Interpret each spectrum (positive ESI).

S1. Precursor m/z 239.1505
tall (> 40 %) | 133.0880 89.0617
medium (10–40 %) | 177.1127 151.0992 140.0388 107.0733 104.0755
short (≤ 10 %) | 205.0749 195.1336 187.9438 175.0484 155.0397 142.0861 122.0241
Composition C10H23O6+; not identified further. A better scan would help confirm this. Some main peaks are unassigned, so the spectrum may be mixed. tR 56 s.

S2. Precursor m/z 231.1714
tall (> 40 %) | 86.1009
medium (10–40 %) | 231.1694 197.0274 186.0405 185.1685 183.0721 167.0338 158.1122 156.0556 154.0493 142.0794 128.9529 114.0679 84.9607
Ion formula probably C11H23N2O3+. tR 62 s.

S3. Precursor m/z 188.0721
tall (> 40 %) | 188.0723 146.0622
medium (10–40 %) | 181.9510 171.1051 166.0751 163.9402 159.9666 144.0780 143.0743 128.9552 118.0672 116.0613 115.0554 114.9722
Composition C11H10NO2+; not identified further. A better scan would help confirm this. Some main peaks are unassigned, so the spectrum may be mixed. tR 68 s.

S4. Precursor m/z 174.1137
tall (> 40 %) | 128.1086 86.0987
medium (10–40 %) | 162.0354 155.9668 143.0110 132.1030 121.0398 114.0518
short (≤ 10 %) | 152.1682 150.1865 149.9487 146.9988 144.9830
Losses from the precursor: C2H2O to 132.1030, CH2O2 to 128.1086. Fragments with one fitting formula: 132.1030 C6H14NO2+, 128.1086 C7H14NO+. Formula: undetermined. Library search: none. tR 114 s.

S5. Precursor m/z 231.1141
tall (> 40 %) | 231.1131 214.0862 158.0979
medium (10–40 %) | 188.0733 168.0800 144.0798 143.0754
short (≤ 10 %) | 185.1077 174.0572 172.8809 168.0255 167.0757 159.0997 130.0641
Composition C13H15N2O2+; not identified further. A better scan would help confirm this. tR 121 s.

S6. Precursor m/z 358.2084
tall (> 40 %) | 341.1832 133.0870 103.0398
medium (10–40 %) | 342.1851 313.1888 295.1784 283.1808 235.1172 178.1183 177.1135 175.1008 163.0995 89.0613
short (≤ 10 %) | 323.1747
Reads as magnesium adduct ion (MgC16H33N3O2Cl+). tR 142 s.

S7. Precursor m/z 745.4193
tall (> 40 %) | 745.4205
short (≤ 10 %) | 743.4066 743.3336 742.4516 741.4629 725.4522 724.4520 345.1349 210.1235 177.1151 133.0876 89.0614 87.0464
Ion formula probably C32H66NaO17+. tR 161 s.

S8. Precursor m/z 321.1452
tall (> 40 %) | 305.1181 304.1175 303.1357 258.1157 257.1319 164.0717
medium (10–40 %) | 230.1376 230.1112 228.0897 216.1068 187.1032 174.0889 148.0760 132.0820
Ion formula probably C16H21N2O5+. tR 163 s.

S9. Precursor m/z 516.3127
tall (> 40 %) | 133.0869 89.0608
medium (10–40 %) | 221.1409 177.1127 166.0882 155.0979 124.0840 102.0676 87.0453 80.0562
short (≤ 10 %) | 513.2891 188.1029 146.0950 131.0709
Fragments with one fitting formula: 166.0882 C9H12NO2+, 133.0869 C6H13O3+, 89.0608 C4H9O2+, 87.0453 C4H7O2+. Formula: undetermined. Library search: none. tR 167 s.

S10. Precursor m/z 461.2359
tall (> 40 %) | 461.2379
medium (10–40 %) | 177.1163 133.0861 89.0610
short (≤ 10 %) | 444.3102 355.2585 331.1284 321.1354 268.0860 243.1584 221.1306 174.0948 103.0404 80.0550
Fragments with one fitting formula: 103.0404 C4H7O3+, 89.0610 C4H9O2+. Formula: undetermined. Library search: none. tR 167 s.

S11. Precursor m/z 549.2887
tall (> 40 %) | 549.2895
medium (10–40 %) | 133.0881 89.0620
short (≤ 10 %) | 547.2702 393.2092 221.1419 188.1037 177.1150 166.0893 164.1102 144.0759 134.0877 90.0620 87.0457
Formula: undetermined. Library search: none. tR 170 s.

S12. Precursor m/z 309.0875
tall (> 40 %) | 309.0892 [C17H13N2O4+ precursor] 263.0821 [C16H11N2O2+ loss of CH2O2] 206.0842 [C14H10N2+•] 205.0770 [C14H9N2+ loss of C3H4O4]
medium (10–40 %) | 281.0917 264.0846 235.0871 [C15H11N2O+ loss of C2H2O3] 217.0764 [C15H9N2+ loss of C2H4O4] 216.0694 [C15H8N2+•] 207.0917 180.0823 [C13H10N+ loss of C4H3NO4] 178.0656 [C13H8N+ loss of C4H5NO4] 177.0577 [C13H7N+•]
short (≤ 10 %) | 204.0660 [C11H10NO3+ loss of C6H3NO]
Tentatively Flazin, O=C(O)c1cc2c([nH]c3ccccc32)c(-c2ccc(CO)o2)n1 (C17H12N2O4, [M+H]+). tR 177 s.
Ranked candidates for C17H12N2O4 [M+H]+: Flazin, O=C(O)c1cc2c([nH]c3ccccc32)c(-c2ccc(CO)o2)n1: 0.51; O=C1c2ncccc2-c2[nH]c(=O)c3cc(CO)c(CO)cc3c21: 0.03; none of these: 0.46

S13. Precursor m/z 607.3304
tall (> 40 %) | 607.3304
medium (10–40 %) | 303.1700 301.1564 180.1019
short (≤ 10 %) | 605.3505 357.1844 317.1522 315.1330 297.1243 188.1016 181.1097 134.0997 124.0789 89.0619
Composition C27H52NaO13+; not identified further. This ion alone may not settle the call. tR 178 s.

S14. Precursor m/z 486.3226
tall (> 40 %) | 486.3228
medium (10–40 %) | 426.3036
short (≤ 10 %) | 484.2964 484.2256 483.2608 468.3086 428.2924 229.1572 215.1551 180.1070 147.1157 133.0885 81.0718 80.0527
Ion formula probably C29H44NO5+. tR 183 s.

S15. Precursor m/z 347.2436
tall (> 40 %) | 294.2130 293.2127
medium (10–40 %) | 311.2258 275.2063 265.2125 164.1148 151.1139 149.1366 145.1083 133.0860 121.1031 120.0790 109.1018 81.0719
Losses from the precursor: 3 H2O to 293.2127. Fragments with one fitting formula: 109.1018 C8H13+. Formula: undetermined. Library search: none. tR 184 s.

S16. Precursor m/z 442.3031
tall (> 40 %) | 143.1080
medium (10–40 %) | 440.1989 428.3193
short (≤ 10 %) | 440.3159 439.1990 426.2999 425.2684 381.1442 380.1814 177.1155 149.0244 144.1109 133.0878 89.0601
Fragments with one fitting formula: 143.1080 C8H15O2+, 89.0601 C4H9O2+. Ranked ion formulas (unconfirmed): C20H44NO9+, score 0.13. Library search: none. tR 186 s.

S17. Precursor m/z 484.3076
tall (> 40 %) | 484.3078 [C29H42NO5+ precursor]
medium (10–40 %) | 467.2995 466.2964 [C29H40NO4+ loss of H2O] 448.2874 [C29H38NO3+ loss of 2 H2O] 143.1078 [C8H15O2+]
short (≤ 10 %) | 449.2921 437.2943 430.2778 [C29H36NO2+ loss of 3 H2O] 350.2171 336.2373 324.1958 200.1089 [C13H14NO+] 188.1089 [C12H14NO+] 117.0915 [C6H13O2+]
Ion formula probably C29H42NO5+. tR 188 s.

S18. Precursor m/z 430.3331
tall (> 40 %) | 430.3327 [C27H44NO3+ precursor]
medium (10–40 %) | 128.0715 [C6H10NO2+]
short (≤ 10 %) | 428.3167 412.3244 [C27H42NO2+ loss of H2O] 273.2250 255.2124 [C19H27+ loss of C8H17NO3] 180.1010 173.1319 161.1335 [C12H17+] 156.1056 147.1186 [C11H15+] 140.1039 129.0738 100.0776
Ion C27H44NO3+, likely [M+H]+ of C27H43NO3; structure open. Class: Steroids and steroid derivatives. tR 190 s.

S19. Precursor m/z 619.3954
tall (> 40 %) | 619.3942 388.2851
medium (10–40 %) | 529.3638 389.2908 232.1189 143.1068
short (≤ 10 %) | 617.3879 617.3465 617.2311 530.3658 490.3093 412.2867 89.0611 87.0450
Fragments with one fitting formula: 89.0611 C4H9O2+, 87.0450 C4H7O2+. Ranked ion formulas (unconfirmed): C34H55N2O8+, score 0.18. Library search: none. tR 193 s.

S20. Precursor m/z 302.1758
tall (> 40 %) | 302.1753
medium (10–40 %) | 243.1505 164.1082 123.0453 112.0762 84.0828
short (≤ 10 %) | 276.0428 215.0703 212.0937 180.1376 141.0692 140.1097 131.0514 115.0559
Ion formula probably C18H24NO3+. tR 195 s.

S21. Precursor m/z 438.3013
tall (> 40 %) | 438.3008 [C28H40NO3+ precursor]
medium (10–40 %) | 322.2169 [C22H28NO+ loss of C6H12O2]
short (≤ 10 %) | 420.2931 [C28H38NO2+ loss of H2O] 377.1632 323.2191 320.1992 319.1552 315.1753 296.2004 282.1873 [C19H24NO+ loss of C9H16O2] 240.1806 174.1297 [C12H16N+] 160.1123 [C11H14N+] 132.0812 [C9H10N+]
Ion formula probably C28H40NO3+. A better scan would help confirm this. tR 199 s.

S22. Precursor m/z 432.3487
tall (> 40 %) | 432.3476 [C27H46NO3+ precursor] 414.3379 [C27H44NO2+ loss of H2O]
medium (10–40 %) | 415.3419 396.3264 162.1289 [C11H16N+] 161.1330 [C12H17+] 112.0773 [C6H10NO+]
short (≤ 10 %) | 430.3277 416.3450 273.2239 [C19H29O+ loss of C8H17NO2] 255.2105 215.1775 140.1069 [C8H14NO+] 124.1119
Tentatively CC1CNC2C(C)C3C(CC4C5CCC6CC(O)CCC6(C)C5CCC43C)OC2(O)C1 or a related isomer (C27H45NO3, [M+H]+). Class: Steroids and steroid derivatives. A better scan would help confirm this. tR 201 s.
Ranked candidates for C27H45NO3 [M+H]+: CC1CNC2C(C)C3C(CC4C5CCC6CC(O)CCC6(C)C5CCC43C)OC2(O)C1: 0.32; CC1CNC2(CC1O)OC1CC3C4CCC5CC(O)CCC5(C)C4CCC3(C)C1C2C: 0.05; Peimine, CC1CCC2N(C1)CC1C3CC4C(CC(O)C5CC(O)CCC54C)C3CCC1C2(C)O: 0.03; none of these: 0.60

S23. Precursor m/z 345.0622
tall (> 40 %) | 345.0620 [C17H13O8+ precursor] 330.0384 [C16H10O8+•]
medium (10–40 %) | 331.0419 329.0354
short (≤ 10 %) | 327.2808 302.0465 285.0401 [C15H9O6+ loss of C2H4O2] 274.0464 273.0370 241.1809 232.0263 150.0321 137.0259 110.0395
Ion C17H13O8+, likely [M+H]+ of C17H12O8; structure open. Class: Flavonoids. tR 202 s.
Ranked candidates for C17H12O8 [M+H]+: COc1cc2c(=O)oc3c(OC)c(O)cc4c(=O)oc(c1OC)c2c34: 0.10; 5,3',4'-Trihydroxy-3-methoxy-6,7-methylenedioxyflavone, COc1c(-c2ccc(O)c(O)c2)oc2cc3c(c(O)c2c1=O)OCO3: 0.04; none of these: 0.86

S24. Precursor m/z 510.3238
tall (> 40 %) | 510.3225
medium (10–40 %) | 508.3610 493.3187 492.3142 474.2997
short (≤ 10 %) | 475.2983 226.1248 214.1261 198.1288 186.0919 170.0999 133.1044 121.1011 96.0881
Ion formula probably C31H44NO5+. tR 204 s.

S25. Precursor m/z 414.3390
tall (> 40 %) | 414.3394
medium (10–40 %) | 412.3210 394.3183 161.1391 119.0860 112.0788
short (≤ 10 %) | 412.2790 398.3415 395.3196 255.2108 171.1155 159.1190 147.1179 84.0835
Ion formula probably C27H44NO2+. tR 205 s.

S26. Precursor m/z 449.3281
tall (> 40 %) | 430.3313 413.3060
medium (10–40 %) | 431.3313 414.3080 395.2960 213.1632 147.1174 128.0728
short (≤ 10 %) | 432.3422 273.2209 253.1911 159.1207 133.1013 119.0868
Composition C27H45O5+; not identified further. Some main peaks are unassigned, so the spectrum may be mixed. tR 206 s.

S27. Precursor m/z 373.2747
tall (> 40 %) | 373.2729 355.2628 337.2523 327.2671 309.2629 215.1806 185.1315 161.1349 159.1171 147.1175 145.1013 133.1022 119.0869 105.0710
Fragments with one fitting formula: 159.1171 C12H15+, 147.1175 C11H15+, 145.1013 C11H13+, 133.1022 C10H13+, 119.0869 C9H11+, 105.0710 C8H9+. Formula: undetermined. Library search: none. tR 221 s.

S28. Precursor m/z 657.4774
tall (> 40 %) | 175.1327 117.0924 [C6H13O2+]
medium (10–40 %) | 655.2991 233.1721 171.1400 [C10H19O2+]
short (≤ 10 %) | 655.3876 654.2744 176.1375 133.0854 118.0948 115.0742 99.0793 89.0608 [C4H9O2+ (*COC(C)CO)] 81.0713 [C6H9+]
[M+H]+ of C33H68O12, probably PPG (11), CC(O)COC(C)COC(C)COC(C)COC(C)COC(C)COC(C)COC(C)COC(C)COC(C)COC(C)CO. tR 223 s.
Ranked candidates for C33H68O12 [M+H]+: PPG (11), CC(O)COC(C)COC(C)COC(C)COC(C)COC(C)COC(C)COC(C)COC(C)COC(C)COC(C)CO: 0.82; none of these: 0.18

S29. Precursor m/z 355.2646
tall (> 40 %) | 355.2638 [C24H35O2+ precursor] 309.2586 [C23H33+ loss of CH2O2] 145.1020 [C11H13+]
medium (10–40 %) | 331.1941 310.2615 199.1519 149.1357 146.1050 133.1029 [C10H13+] 95.0888
short (≤ 10 %) | 215.1785 159.1192 121.1012 [C9H13+] 119.0872 [C9H11+]
Ion formula probably C24H35O2+. A better scan would help confirm this. tR 226 s.
Ranked candidates for C24H38O4 [M+H-2H2O]+: Apocholic acid, CC(CCC(=O)O)C1CCC2=C3CCC4CC(O)CCC4(C)C3CC(O)C21C: 0.15; none of these: 0.85

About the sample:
Source: Homo sapiens
Mass spectrometer: maXis
Preparation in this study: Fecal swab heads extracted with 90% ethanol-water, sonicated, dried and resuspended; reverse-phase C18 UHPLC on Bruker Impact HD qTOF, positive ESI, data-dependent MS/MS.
Material: feces (swab extract)
Extract: 90% ethanol-water
Data set: AMG Veg 500 09222016
